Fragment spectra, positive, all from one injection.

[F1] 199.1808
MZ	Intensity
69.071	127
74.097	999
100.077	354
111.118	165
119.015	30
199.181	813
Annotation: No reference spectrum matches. No confident formula. Low-mass fragments fit 111.118 C8H15+, 100.077 C5H10NO+, 74.097 C4H12N+. Retention time: 39.3 min.

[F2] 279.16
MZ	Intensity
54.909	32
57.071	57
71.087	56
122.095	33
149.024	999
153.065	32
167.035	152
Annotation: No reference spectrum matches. No confident formula. Low-mass fragments fit 57.071 C4H9+. Retention time: 39.3 min.

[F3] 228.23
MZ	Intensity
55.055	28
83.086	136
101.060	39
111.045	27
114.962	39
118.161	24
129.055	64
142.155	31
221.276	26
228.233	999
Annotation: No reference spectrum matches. No confident formula. Retention time: 39.3 min.

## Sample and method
Species: Cellulomonas_sp
MS platform: Q Exactive
Study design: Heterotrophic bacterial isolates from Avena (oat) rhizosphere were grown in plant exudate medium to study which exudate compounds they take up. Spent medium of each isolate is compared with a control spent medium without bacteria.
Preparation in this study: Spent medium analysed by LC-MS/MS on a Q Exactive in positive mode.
Material: spent medium
Method: Q Exactive, positive mode, LC-MS/MS
Strain: URHD0024
Treatment: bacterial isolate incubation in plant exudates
Project: Avena isolates exudates uptake
Keywords: Avena, isolates, exudates, uptake
